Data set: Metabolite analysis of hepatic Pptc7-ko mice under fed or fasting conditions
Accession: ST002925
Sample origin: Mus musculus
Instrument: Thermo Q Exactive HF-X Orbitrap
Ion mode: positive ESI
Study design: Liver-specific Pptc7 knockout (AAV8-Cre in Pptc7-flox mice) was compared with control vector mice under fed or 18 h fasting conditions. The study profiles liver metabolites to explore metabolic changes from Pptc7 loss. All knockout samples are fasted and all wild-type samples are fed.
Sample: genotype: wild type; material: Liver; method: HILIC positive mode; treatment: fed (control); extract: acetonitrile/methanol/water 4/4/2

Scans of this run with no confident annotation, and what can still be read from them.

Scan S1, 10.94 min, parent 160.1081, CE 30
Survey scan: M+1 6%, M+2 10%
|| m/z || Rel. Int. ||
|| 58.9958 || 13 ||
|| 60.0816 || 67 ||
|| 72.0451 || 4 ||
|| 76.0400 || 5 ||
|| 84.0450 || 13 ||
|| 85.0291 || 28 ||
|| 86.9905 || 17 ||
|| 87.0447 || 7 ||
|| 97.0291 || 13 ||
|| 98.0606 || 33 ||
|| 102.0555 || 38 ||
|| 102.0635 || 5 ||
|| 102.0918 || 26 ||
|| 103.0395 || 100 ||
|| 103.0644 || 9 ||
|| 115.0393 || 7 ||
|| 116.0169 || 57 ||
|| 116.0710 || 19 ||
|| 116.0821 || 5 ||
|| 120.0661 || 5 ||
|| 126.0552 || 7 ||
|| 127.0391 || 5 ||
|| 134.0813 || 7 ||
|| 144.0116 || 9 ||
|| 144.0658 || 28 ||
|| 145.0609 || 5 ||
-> The ion is C6H14N3O2+. A better scan would help confirm this. Some main peaks are unassigned, so the spectrum may be mixed.

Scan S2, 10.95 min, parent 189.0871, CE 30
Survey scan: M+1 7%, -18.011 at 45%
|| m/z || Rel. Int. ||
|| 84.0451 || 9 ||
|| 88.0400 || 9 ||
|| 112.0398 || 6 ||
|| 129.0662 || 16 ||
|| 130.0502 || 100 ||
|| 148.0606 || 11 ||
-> [M+H]+ of C7H12N2O4, probably Aceglutamide, CC(=O)NC(CCC(N)=O)C(=O)O.
Annotated peaks: 84.0451 C4H6NO+ | 88.0400 C3H6NO2+ | 112.0398 C5H6NO2+ (loss of C2H7NO2) | 129.0662 C5H9N2O2+ (loss of C2H4O2) | 130.0502 C5H8NO3+ (loss of C2H5NO) | 148.0606 C5H10NO4+ (loss of C2H3N)
Chance of each structure for C7H12N2O4 [M+H]+: 0.76 Aceglutamide, CC(=O)NC(CCC(N)=O)C(=O)O | 0.24 not listed

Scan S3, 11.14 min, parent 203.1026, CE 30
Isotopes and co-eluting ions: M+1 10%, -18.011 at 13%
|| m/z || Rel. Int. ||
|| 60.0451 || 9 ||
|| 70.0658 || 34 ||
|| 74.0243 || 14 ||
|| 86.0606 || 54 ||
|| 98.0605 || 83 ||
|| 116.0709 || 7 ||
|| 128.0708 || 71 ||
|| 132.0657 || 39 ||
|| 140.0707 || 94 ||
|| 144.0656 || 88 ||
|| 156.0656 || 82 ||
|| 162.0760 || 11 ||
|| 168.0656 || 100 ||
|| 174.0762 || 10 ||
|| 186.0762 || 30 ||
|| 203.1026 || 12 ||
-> Ion C8H15N2O4+, likely [M+H]+ of C8H14N2O4; structure open.
Annotated peaks: 60.0451 C2H6NO+ | 70.0658 C4H8N+ | 74.0243 C2H4NO2+ | 86.0606 C4H8NO+ | 98.0605 C5H8NO+ | 116.0709 C5H10NO2+ (loss of C3H5NO2) | 128.0708 C6H10NO2+ (loss of C2H5NO2) | 132.0657 C5H10NO3+ (loss of C3H5NO) | 140.0707 C7H10NO2+ (loss of CH5NO2) | 144.0656 C6H10NO3+ (loss of C2H5NO) | 156.0656 C7H10NO3+ (loss of CH5NO) | 162.0760 C6H12NO4+ (loss of C2H3N) | 168.0656 C8H10NO3+ (loss of H2O + NH3) | 174.0762 C7H12NO4+ (loss of CH3N) | 186.0762 C8H12NO4+ (loss of NH3) | 203.1026 precursor
Chance of each structure for C8H14N2O4 [M+H]+: 0.20 2-acetamido-6-amino-4-oxohexanoic acid, CC(=O)NC(CC(=O)CCN)C(=O)O | 0.03 CC(=O)NC(=O)CCCC(N)C(=O)O (in silico) | 0.77 not listed
